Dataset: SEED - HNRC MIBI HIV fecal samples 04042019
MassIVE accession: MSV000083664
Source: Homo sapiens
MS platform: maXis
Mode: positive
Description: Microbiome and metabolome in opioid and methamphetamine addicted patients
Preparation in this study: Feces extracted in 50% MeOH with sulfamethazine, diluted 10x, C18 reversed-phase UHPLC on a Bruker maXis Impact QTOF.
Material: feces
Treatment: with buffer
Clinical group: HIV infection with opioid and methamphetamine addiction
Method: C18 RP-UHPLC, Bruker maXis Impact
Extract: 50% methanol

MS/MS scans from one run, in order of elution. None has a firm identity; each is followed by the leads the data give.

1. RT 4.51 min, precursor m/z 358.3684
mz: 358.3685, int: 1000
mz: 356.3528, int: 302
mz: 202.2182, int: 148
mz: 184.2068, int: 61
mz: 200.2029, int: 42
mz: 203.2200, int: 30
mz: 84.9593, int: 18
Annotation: C22H48NO2+; most likely C22H48NO2 as [M]+. No structure assigned.

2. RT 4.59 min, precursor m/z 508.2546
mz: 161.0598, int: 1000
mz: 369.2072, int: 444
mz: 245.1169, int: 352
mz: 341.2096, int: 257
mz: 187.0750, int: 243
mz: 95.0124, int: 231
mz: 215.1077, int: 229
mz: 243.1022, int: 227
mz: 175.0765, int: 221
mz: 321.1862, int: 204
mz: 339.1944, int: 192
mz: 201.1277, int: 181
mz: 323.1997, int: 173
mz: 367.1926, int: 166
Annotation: Ion formula probably C26H38NO9+. Another ion of the same compound would help confirm this. Estimated probability 0.86.
Assigned peaks: 369.2072 = C23H29O4+ loss of C3H9NO5 | 367.1926 = C23H27O4+ loss of C3H11NO5 | 341.2096 = C22H29O3+ loss of C4H9NO6 | 339.1944 = C22H27O3+ loss of C4H11NO6 | 323.1997 = C22H27O2+ loss of C4H11NO7 | 245.1169 = C15H17O3+ | 243.1022 = C15H15O3+ | 215.1077 = C14H15O2+ | 201.1277 = C14H17O+ | 187.0750 = C12H11O2+ | 175.0765 = C11H11O2+ | 161.0598 = C10H9O2+ | 95.0124 = C5H3O2+

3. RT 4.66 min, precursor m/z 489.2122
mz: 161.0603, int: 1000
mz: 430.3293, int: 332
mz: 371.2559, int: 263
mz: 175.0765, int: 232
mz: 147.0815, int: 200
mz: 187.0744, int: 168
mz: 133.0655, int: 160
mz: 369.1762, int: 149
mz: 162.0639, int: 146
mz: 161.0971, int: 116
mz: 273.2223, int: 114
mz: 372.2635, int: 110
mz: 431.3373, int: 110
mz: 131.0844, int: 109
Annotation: Ion formula probably C26H33O9+. Estimated probability 0.54.
Ranked candidates for C26H32O9 [M+H]+: 0.16 isolimonoic acid, CC1(C)OCC2(C(O)CC(=O)O)C1CC(=O)C1(C)C2CCC2(C)C(c3ccoc3)OC(=O)C3OC321 | 0.03 Ichangin, CC(C)(O)C1CC(=O)C2(C)C(CCC3(C)C(c4ccoc4)OC(=O)C4OC432)C12COC(=O)CC2O | 0.81 none of these
Assigned peaks: 273.2223 = C19H29O+ | 175.0765 = C11H11O2+ | 161.0971 = C11H13O+ | 161.0603 = C10H9O2+ | 147.0815 = C10H11O+ | 133.0655 = C9H9O+

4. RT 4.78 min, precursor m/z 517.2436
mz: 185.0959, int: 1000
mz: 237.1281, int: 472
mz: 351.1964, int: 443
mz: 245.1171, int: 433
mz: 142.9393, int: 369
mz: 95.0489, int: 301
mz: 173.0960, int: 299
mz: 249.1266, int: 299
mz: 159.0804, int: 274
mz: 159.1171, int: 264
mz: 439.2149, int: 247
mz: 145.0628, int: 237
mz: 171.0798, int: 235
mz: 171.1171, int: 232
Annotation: C28H37O9+; most likely C28H36O9 as [M+H]+. No structure assigned. Estimated probability 0.90.
Assigned peaks: 439.2149 = C26H31O6+ loss of C2H6O3 | 351.1964 = C23H27O3+ loss of C5H10O6 | 249.1266 = C18H17O+ | 245.1171 = C15H17O3+ | 237.1281 = C17H17O+ | 185.0959 = C13H13O+ | 173.0960 = C12H13O+ | 171.1171 = C13H15+ | 171.0798 = C12H11O+ | 159.1171 = C12H15+ | 159.0804 = C11H11O+ | 95.0489 = C6H7O+

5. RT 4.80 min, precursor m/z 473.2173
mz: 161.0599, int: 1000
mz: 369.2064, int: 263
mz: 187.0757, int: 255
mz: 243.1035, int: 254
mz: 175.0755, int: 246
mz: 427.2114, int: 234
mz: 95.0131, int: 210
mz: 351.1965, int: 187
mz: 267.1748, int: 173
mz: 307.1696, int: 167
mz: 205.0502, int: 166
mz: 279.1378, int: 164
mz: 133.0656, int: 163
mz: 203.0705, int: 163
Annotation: C26H33O8+; most likely C26H32O8 as [M+H]+. No structure assigned. Estimated probability 0.76.
Ranked candidates for C26H32O8 [M+H]+: 0.40 CC1(C)OC2CC(=O)OCC23C1CC(O)C1(C)C3CCC2(C)C(c3ccoc3)OC(=O)C3OC321 | 0.60 none of these
Assigned peaks: 427.2114 = C25H31O6+ loss of CH2O2 | 369.2064 = C23H29O4+ loss of C3H4O4 | 351.1965 = C23H27O3+ loss of C3H6O5 | 307.1696 = C21H23O2+ loss of C5H10O6 | 279.1378 = C19H19O2+ loss of C7H14O6 | 267.1748 = C19H23O+ | 243.1035 = C15H15O3+ | 205.0502 = C11H9O4+ | 203.0705 = C12H11O3+ | 187.0757 = C12H11O2+ | 175.0755 = C11H11O2+ | 161.0599 = C10H9O2+ | 133.0656 = C9H9O+ | 95.0131 = C5H3O2+

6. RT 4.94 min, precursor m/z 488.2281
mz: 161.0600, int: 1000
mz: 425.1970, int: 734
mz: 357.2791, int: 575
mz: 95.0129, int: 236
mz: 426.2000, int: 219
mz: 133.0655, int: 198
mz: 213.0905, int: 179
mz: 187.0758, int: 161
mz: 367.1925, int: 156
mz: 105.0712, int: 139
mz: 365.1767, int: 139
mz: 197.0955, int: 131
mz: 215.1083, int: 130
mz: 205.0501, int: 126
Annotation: [M+NH4]+ of C26H30O8; best candidate, uncertain: Limonin, CC1(C)OC2CC(=O)OCC23C1CC(=O)C1(C)C3CCC2(C)C(c3ccoc3)OC(=O)C3OC321. Likely class: Steroids and steroid derivatives. Estimated probability 0.57.
Ranked candidates for C26H30O8 [M+NH4]+: 0.57 Limonin, CC1(C)OC2CC(=O)OCC23C1CC(=O)C1(C)C3CCC2(C)C(c3ccoc3)OC(=O)C3OC321 | 0.14 CC1(C)OC2CCC(=O)OC23C1CC(=O)C1(C)C3CCC2(C)C(c3ccoc3)OC(=O)C3OC321 | 0.04 CC1(C)OC2CC(=O)OCC23C1CC(=O)C1(C)C3CCC2(C)C(c3ccco3)OC(=O)C3OC321 | 0.04 CC1(O)CC2CC(=O)OCC23C1CC(=O)C1(C)C3CCC2(C)C(c3ccoc3)OC(=O)C3OC321 | 0.21 none of these
Assigned peaks: 425.1970 = C25H29O6+ loss of CH5NO2 | 367.1925 = C23H27O4+ loss of C3H7NO4 | 365.1767 = C23H25O4+ loss of C3H9NO4 | 215.1083 = C14H15O2+ | 213.0905 = C14H13O2+ | 205.0501 = C11H9O4+ | 197.0955 = C14H13O+ | 187.0758 = C12H11O2+ | 161.0600 = C10H9O2+ | 133.0655 = C9H9O+ | 105.0712 = C8H9+ | 95.0129 = C5H3O2+

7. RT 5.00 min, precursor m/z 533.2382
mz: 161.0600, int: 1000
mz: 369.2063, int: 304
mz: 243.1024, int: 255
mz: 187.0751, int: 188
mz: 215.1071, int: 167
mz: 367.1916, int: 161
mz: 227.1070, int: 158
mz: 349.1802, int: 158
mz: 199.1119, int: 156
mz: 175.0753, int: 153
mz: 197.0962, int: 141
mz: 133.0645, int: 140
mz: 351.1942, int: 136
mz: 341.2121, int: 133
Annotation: Tentatively Nomilinic acid, CC(=O)OC(CC(=O)O)C1(C)C(C(C)(C)O)CC(=O)C2(C)C1CCC1(C)C(c3ccoc3)OC(=O)C3OC312 or a related isomer (C28H36O10, [M+H]+). Estimated probability 0.51.
Ranked candidates for C28H36O10 [M+H]+: 0.42 Nomilinic acid, CC(=O)OC(CC(=O)O)C1(C)C(C(C)(C)O)CC(=O)C2(C)C1CCC1(C)C(c3ccoc3)OC(=O)C3OC312 | 0.06 CC(=O)OC(C)(C)C1C(=O)CC2(C)C(CCC3(C)C(c4ccoc4)OC(=O)C4OC432)C1(C)C(O)CC(=O)O | 0.05 CC(=O)OC1CC2C(C)(C)OC(=O)CC(O)C2(C)C2C(O)CC3(C)C(c4ccoc4)OC(=O)C4OC43C12C | 0.47 none of these
Assigned peaks: 369.2063 = C23H29O4+ loss of C5H8O6 | 367.1916 = C23H27O4+ loss of C5H10O6 | 351.1942 = C23H27O3+ loss of C5H10O7 | 349.1802 = C23H25O3+ loss of C5H12O7 | 341.2121 = C22H29O3+ loss of C6H8O7 | 243.1024 = C15H15O3+ | 227.1070 = C15H15O2+ | 215.1071 = C14H15O2+ | 199.1119 = C14H15O+ | 197.0962 = C14H13O+ | 187.0751 = C12H11O2+ | 175.0753 = C11H11O2+ | 161.0600 = C10H9O2+ | 133.0645 = C9H9O+

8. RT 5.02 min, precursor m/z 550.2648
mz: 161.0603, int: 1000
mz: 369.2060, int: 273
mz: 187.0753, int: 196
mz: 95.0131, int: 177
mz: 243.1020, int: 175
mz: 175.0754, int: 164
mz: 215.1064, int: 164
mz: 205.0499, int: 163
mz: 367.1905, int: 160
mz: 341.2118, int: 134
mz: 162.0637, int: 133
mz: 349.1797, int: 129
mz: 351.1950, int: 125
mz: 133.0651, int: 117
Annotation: C28H40NO10+; most likely C28H36O10 as [M+NH4]+. No structure assigned. Estimated probability 0.73.
Ranked candidates for C28H36O10 [M+NH4]+: 0.33 Nomilinic acid, CC(=O)OC(CC(=O)O)C1(C)C(C(C)(C)O)CC(=O)C2(C)C1CCC1(C)C(c3ccoc3)OC(=O)C3OC312 | 0.03 CC(=O)OC1CC2C(C)(C)OC(=O)CC(O)C2(C)C2C(O)CC3(C)C(c4ccoc4)OC(=O)C4OC43C12C | 0.64 none of these
Assigned peaks: 369.2060 = C23H29O4+ loss of C5H11NO6 | 367.1905 = C23H27O4+ loss of C5H13NO6 | 351.1950 = C23H27O3+ loss of C5H13NO7 | 341.2118 = C22H29O3+ | 243.1020 = C15H15O3+ | 215.1064 = C14H15O2+ | 205.0499 = C11H9O4+ | 187.0753 = C12H11O2+ | 175.0754 = C11H11O2+ | 161.0603 = C10H9O2+ | 133.0651 = C9H9O+ | 95.0131 = C5H3O2+

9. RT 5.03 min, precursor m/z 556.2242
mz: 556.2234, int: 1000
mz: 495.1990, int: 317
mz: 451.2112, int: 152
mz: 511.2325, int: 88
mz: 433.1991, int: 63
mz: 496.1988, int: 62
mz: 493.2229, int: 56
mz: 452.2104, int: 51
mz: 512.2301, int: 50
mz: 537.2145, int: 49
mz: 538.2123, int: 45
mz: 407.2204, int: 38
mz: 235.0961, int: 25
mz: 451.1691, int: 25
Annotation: Neutral losses: H2O to 538.2123. Candidate ion formulas, none certain: C29H32F2N3O6+ (score 0.11, explains 95%); C31H34F3NO3P+ (score 0.09, explains 95%).

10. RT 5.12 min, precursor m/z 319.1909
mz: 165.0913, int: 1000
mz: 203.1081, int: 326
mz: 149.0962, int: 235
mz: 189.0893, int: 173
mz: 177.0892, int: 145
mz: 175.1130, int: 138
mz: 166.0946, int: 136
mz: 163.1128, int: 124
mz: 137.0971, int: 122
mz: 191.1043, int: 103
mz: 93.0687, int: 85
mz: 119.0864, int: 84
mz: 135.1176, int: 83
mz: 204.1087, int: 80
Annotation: C19H27O4+; most likely C19H26O4 as [M+H]+. No structure assigned. Estimated probability 0.81.
Ranked candidates for C19H26O4 [M+H]+: 0.12 Cc1c(C)c2c(c(C)c1O)C=CC(C)(CCCC(C)C(=O)O)O2 (in silico) | 0.88 none of these
Assigned peaks: 203.1081 = C13H15O2+ loss of C6H12O2 | 175.1130 = C12H15O+ loss of C7H12O3 | 165.0913 = C10H13O2+ loss of C9H14O2 | 163.1128 = C11H15O+ loss of C8H12O3 | 149.0962 = C10H13O+ loss of C9H14O3 | 137.0971 = C9H13O+ loss of C10H14O3 | 135.1176 = C10H15+ loss of C9H12O4 | 119.0864 = C9H11+

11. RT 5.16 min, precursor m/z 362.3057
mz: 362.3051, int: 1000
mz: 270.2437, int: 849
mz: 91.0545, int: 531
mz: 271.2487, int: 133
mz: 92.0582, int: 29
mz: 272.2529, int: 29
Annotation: Tentatively C[N+](C)(CCCCCCCCCCCCCC(=O)O)Cc1ccccc1 or a related isomer (C23H40NO2, [M]+). Estimated probability 0.60.
Ranked candidates for C23H40NO2 [M]+: 0.60 C[N+](C)(CCCCCCCCCCCCCC(=O)O)Cc1ccccc1 | 0.03 Benzyl-(1-ethoxycarbonyl-undecyl)-dimethyl-ammonium, CCCCCCCCCCC(C(=O)OCC)[N+](C)(C)Cc1ccccc1 | 0.37 none of these
Assigned peaks: 362.3051 = C23H40NO2+ (precursor) | 270.2437 = C16H32NO2+ loss of C7H8 | 91.0545 = C7H7+

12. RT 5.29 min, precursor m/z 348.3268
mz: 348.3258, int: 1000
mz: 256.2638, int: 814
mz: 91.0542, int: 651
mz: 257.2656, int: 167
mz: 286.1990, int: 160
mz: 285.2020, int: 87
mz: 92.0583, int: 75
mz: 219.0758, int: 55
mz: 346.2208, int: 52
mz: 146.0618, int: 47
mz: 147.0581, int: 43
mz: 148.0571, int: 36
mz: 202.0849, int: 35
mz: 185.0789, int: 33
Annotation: Candidate ion formulas, none certain: C23H42NO+ (score 0.77, explains 43%). Top candidate: [M+H]+ of C23H41NO. If C23H42NO+: main product ions: 256.2638 C16H34NO+, 91.0542 C7H7+.

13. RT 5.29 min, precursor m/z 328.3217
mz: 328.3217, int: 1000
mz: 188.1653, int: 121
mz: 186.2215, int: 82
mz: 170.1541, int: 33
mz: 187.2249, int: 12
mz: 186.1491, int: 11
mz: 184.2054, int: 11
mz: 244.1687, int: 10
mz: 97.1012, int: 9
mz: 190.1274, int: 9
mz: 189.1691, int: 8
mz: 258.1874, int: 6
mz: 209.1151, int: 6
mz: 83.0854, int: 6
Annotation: C20H42NO2+; most likely C20H42NO2 as [M]+. No structure assigned. Estimated probability 0.87.
Ranked candidates for C20H41NO2 [M]+: 0.18 8-[decyl(dimethyl)azaniumyl]octanoate, CCCCCCCCCC[N+](C)(C)CCCCCCCC(=O)[O-] | 0.82 none of these
Assigned peaks: 328.3217 = C20H42NO2+ (precursor) | 188.1653 = C10H22NO2+ loss of C10H20 | 186.2215 = C12H28N+ loss of C8H14O2 | 186.1491 = C10H20NO2+ loss of C10H22 | 184.2054 = C12H26N+ loss of C8H16O2 | 170.1541 = C10H20NO+ loss of C10H22O | 97.1012 = C7H13+ | 83.0854 = C6H11+

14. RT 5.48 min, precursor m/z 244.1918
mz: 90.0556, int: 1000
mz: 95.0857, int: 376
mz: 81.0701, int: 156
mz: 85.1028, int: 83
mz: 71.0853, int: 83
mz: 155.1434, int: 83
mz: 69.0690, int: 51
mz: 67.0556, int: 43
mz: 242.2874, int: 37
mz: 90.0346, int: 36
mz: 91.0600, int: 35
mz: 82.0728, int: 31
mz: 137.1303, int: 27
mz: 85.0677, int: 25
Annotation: C13H26NO3+; most likely C13H25NO3 as [M+H]+. No structure assigned. Likely class: Carboxylic acids and derivatives. Estimated probability 0.98.
Ranked candidates for C13H25NO3 [M+H]+: 0.24 Ala-C10:0, CCCCCCCCCC(=O)NC(C)C(=O)O | 0.76 none of these
Assigned peaks: 155.1434 = C10H19O+ loss of C3H7NO2 | 95.0857 = C7H11+ loss of C6H15NO3 | 90.0556 = C3H8NO2+ loss of C10H18O | 85.1028 = C6H13+ loss of C7H13NO3 | 81.0701 = C6H9+ loss of C7H17NO3 | 71.0853 = C5H11+ loss of C8H15NO3 | 69.0690 = C5H9+ loss of C8H17NO3 | 67.0556 = C5H7+ loss of C8H19NO3

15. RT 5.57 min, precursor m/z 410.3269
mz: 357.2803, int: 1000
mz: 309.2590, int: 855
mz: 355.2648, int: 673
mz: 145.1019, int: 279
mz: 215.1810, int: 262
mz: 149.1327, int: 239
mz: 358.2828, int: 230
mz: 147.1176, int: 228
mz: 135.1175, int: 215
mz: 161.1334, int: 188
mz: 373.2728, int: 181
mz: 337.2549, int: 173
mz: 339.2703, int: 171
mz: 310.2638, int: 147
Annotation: Tentatively Deoxycholic acid, CC(CCC(=O)O)C1CCC2C3CCC4CC(O)CCC4(C)C3CC(O)C12C or a related isomer (C24H40O4, [M+NH4]+). Estimated probability 0.63.
Ranked candidates for C24H40O4 [M+NH4]+: 0.06 Deoxycholic acid, CC(CCC(=O)O)C1CCC2C3CCC4CC(O)CCC4(C)C3CC(O)C12C | 0.05 CC(CCC(=O)O)C1CCC2C3CCC4CC(O)CCC4(C)C3C(O)CC12C | 0.04 11beta,12beta-Dihydroxy-5beta-cholan-24-oic Acid, CC(CCC(=O)O)C1CCC2C3CCC4CCCCC4(C)C3C(O)C(O)C12C | 0.04 3-keto Petromyzonol, CC(CCCO)C1CCC2C3C(O)CC4CC(=O)CCC4(C)C3CC(O)C12C | 0.03 CC(CCC(=O)O)C1CC(O)C2C3CCC4CC(O)CCC4(C)C3CCC12C | 0.78 none of these
Assigned peaks: 357.2803 = C24H37O2+ loss of 2 H2O + NH3 | 339.2703 = C24H35O+ loss of H9NO3 | 309.2590 = C23H33+ loss of CH11NO4 | 215.1810 = C16H23+ loss of C8H21NO4 | 161.1334 = C12H17+ | 149.1327 = C11H17+ | 147.1176 = C11H15+ | 145.1019 = C11H13+ | 135.1175 = C10H15+

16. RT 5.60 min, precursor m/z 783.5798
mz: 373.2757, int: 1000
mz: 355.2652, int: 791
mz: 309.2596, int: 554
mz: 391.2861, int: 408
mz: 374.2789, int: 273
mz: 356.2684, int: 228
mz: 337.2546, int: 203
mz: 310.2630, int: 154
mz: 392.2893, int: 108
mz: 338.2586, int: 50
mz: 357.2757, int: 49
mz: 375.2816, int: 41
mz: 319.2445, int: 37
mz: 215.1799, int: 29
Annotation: Ion formula probably C48H79O8+. The call may need more than this one scan. Estimated probability 0.61.
Ranked candidates for C48H78O8 [M+H]+: 0.20 CC(CCC(=O)O)C1CCC2C3C(O)CC4CC(OC(=O)CCC(C)C5CCC6C7C(O)CC8CC(O)CCC8(C)C7CC(O)C56C)CCC4(C)C3CCC12C | 0.05 CC(CCC(=O)OC1CCC2(C)C(C1)CC(O)C1C2CC(O)C2(C)C(C(C)CCC(=O)O)CCC12)C1CCC2C3CCC4CC(O)CCC4(C)C3CC(O)C12C | 0.04 CC(CCC(=O)OC1CCC2(C)C(C1)CC(O)C1C2CC(O)C2(C)C(C(C)CCC(=O)O)CCC12)C1CCC2C3C(O)CC4CC(O)CCC4(C)C3CCC12C | 0.71 none of these
Assigned peaks: 391.2861 = C24H39O4+ | 373.2757 = C24H37O3+ | 355.2652 = C24H35O2+ | 337.2546 = C24H33O+ | 309.2596 = C23H33+

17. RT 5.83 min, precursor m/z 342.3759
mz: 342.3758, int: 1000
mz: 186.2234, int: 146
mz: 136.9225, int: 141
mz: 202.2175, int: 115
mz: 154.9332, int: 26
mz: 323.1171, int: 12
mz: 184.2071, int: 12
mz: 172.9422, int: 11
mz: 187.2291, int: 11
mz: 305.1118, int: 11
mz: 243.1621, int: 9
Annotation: Ion formula probably C22H48NO+. Estimated probability 0.50.
Ranked candidates for C22H48NO [M]+: 0.11 decyl-(2-hydroxydecyl)-dimethylazanium, CCCCCCCCCC[N+](C)(C)CC(O)CCCCCCCC | 0.04 decyl-dimethyl-(nonoxymethyl)azanium, CCCCCCCCCC[N+](C)(C)COCCCCCCCCC | 0.85 none of these
Assigned peaks: 342.3758 = C22H48NO+ (precursor) | 202.2175 = C12H28NO+ loss of C10H20 | 186.2234 = C12H28N+ loss of C10H20O | 184.2071 = C12H26N+ loss of C10H22O

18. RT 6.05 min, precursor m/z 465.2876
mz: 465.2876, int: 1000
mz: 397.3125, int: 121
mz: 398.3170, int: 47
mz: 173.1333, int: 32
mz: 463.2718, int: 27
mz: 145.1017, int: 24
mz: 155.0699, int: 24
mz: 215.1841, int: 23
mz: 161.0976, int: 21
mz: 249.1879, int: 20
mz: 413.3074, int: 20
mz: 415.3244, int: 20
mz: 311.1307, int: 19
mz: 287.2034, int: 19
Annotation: Fragments with one fitting formula: 173.1333 C13H17+, 145.1017 C11H13+.

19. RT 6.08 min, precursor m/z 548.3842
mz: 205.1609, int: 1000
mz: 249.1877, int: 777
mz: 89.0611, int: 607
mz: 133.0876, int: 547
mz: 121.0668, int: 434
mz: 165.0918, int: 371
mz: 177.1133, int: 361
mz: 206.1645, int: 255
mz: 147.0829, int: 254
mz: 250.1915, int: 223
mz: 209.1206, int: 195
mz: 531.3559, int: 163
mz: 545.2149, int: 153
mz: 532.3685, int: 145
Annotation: C28H54NO9+; most likely C28H50O9 as [M+NH4]+. No structure assigned. This scan alone may not settle the call. Estimated probability 0.81.
Assigned peaks: 531.3559 = C28H51O9+ loss of NH3 | 249.1877 = C16H25O2+ | 205.1609 = C14H21O+ | 177.1133 = C8H17O4+ | 165.0918 = C10H13O2+ | 89.0611 = C4H9O2+

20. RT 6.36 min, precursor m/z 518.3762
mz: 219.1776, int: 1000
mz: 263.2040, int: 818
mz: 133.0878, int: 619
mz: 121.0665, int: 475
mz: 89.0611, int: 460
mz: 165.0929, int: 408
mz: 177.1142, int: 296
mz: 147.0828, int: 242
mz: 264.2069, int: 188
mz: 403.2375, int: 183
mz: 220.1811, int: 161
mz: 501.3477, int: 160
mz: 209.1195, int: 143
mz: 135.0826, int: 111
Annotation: Neutral losses: NH3 to 501.3477. Fragments with one fitting formula: 121.0665 C8H9O+, 89.0611 C4H9O2+. Possible markers: 89.0611 (polyethylene glycol unit).

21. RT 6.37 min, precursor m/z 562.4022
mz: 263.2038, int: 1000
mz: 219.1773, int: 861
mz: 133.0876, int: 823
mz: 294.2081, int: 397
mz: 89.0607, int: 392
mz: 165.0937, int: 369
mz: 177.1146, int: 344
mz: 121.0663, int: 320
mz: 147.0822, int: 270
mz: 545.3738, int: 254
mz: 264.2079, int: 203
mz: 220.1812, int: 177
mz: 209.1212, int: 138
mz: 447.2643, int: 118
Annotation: Ion formula probably C29H56NO9+. This scan alone may not settle the call. Estimated probability 0.80.
Assigned peaks: 545.3738 = C29H53O9+ loss of NH3 | 294.2081 = C17H28NO3+ | 147.0822 = C10H11O+ | 121.0663 = C8H9O+ | 89.0607 = C4H9O2+

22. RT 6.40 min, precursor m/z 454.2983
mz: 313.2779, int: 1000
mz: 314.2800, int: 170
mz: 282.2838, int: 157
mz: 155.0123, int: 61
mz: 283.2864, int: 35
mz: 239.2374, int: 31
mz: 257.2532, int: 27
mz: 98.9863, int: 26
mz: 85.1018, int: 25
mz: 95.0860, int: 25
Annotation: Ion formula probably C21H45NO7P+. This scan alone may not settle the call. Much of the strong signal is not assigned to this ion.

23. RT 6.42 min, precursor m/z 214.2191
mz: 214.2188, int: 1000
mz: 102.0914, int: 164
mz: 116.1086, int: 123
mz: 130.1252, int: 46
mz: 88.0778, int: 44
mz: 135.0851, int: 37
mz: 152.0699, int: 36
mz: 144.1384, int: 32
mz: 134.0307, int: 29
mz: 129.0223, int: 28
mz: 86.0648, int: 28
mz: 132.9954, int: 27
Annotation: C13H28NO+; most likely C13H27NO as [M+H]+. No structure assigned. This scan alone may not settle the call. Estimated probability 0.81.
Ranked candidates for C13H27NO [M+H]+: 0.27 N-octylpentanamide, CCCCCCCCNC(=O)CCCC | 0.16 6-methyl-N-pentylheptanamide, CCCCCNC(=O)CCCCC(C)C | 0.11 N-pentyloctanamide, CCCCCCCC(=O)NCCCCC | 0.05 N-methyldodecanamide, CCCCCCCCCCCC(=O)NC | 0.41 none of these
Assigned peaks: 214.2188 = C13H28NO+ (precursor) | 144.1384 = C8H18NO+ loss of C5H10 | 116.1086 = C6H14NO+ loss of C7H14 | 102.0914 = C5H12NO+ loss of C8H16

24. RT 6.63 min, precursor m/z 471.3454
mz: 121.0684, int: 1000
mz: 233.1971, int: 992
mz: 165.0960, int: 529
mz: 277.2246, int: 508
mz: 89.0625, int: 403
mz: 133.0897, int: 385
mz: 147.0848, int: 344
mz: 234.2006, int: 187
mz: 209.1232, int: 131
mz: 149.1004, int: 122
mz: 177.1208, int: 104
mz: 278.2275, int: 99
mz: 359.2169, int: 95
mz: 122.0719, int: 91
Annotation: Ion formula probably C30H47O4+. This scan alone may not settle the call. Much of the strong signal is not assigned to this ion.

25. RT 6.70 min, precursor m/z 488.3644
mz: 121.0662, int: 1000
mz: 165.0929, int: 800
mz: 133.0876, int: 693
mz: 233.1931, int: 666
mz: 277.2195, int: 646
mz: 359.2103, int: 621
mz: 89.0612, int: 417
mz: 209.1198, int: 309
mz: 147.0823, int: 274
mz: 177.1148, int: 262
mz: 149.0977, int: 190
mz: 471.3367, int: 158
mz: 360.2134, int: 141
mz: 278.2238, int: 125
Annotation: Ion formula probably C26H50NO7+. This scan alone may not settle the call. Estimated probability 0.77.
Assigned peaks: 471.3367 = C26H47O7+ loss of NH3 | 359.2103 = C18H31O7+ loss of C8H19N | 165.0929 = C10H13O2+ | 149.0977 = C10H13O+ | 121.0662 = C8H9O+

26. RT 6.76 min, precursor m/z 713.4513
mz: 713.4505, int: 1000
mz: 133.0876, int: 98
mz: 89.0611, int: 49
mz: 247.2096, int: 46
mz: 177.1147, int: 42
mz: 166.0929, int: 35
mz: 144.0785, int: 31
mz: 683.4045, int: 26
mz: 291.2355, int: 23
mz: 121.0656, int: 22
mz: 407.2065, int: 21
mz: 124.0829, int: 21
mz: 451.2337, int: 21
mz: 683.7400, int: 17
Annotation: C36H66NaO12+; most likely C36H66O12 as [M+Na]+. No structure assigned. Another ion of the same compound would help confirm this. Estimated probability 0.86.
Assigned peaks: 713.4505 = C36H66NaO12+ (precursor) | 683.4045 = C34H60NaO12+ loss of C2H6 | 451.2337 = C22H36NaO8+ | 407.2065 = C20H32NaO7+ | 121.0656 = C8H9O+ | 89.0611 = C4H9O2+

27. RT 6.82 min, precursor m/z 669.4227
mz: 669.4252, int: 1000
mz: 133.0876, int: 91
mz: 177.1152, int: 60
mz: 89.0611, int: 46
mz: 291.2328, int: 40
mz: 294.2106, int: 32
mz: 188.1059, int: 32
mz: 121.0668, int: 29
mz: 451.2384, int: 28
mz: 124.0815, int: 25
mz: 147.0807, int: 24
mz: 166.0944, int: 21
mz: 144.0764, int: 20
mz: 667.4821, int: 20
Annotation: Composition C34H62NaO11+; not identified further. Another ion of the same compound would help confirm this.

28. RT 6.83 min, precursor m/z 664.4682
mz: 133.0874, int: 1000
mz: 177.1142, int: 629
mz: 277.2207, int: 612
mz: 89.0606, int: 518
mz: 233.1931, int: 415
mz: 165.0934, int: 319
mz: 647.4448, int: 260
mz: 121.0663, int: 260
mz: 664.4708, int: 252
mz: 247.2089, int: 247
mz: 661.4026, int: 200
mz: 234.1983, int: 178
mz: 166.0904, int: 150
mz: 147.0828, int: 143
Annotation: C34H66NO11+; most likely C34H62O11 as [M+NH4]+. No structure assigned. This scan alone may not settle the call. Estimated probability 0.89.
Ranked candidates for C34H62O11 [M+NH4]+: 0.38 Oxtoxynol-10, CC(C)(C)CC(C)(C)c1ccc(OCCOCCOCCOCCOCCOCCOCCOCCOCCOCCO)cc1 | 0.07 CCCCCCCCc1ccc(OCCOCCOCCOCCOCCOCCOCCOCCOCCOCCO)cc1 | 0.03 CCCCCC(C)(C)c1ccc(OCCOCCOCCOCCOCCOCCOCCOCCOCCOCCO)cc1 | 0.52 none of these
Assigned peaks: 664.4708 = C34H66NO11+ (precursor) | 177.1142 = C8H17O4+ | 121.0663 = C8H9O+ | 89.0606 = C4H9O2+

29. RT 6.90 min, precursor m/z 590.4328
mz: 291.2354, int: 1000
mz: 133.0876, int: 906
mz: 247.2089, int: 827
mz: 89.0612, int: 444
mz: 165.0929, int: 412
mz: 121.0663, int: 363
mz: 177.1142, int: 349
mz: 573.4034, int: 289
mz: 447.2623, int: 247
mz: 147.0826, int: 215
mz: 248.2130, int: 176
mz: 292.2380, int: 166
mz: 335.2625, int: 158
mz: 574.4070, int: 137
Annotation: Tentatively CCCCCCCCCc1ccc(OCCOCCOCCOCCOCCOCCOCCOCCO)cc1 or a related isomer (C31H56O9, [M+NH4]+). Likely class: Benzene and substituted derivatives. Estimated probability 0.52.
Ranked candidates for C31H56O9 [M+NH4]+: 0.19 CCCCCCC(C)(C)c1ccc(OCCOCCOCCOCCOCCOCCOCCOCCO)cc1 | 0.19 CCCCCCCCCc1ccc(OCCOCCOCCOCCOCCOCCOCCOCCO)cc1 | 0.62 none of these
Assigned peaks: 573.4034 = C31H57O9+ loss of NH3 | 447.2623 = C22H39O9+ loss of C9H21N | 291.2354 = C19H31O2+ | 165.0929 = C10H13O2+ | 121.0663 = C8H9O+
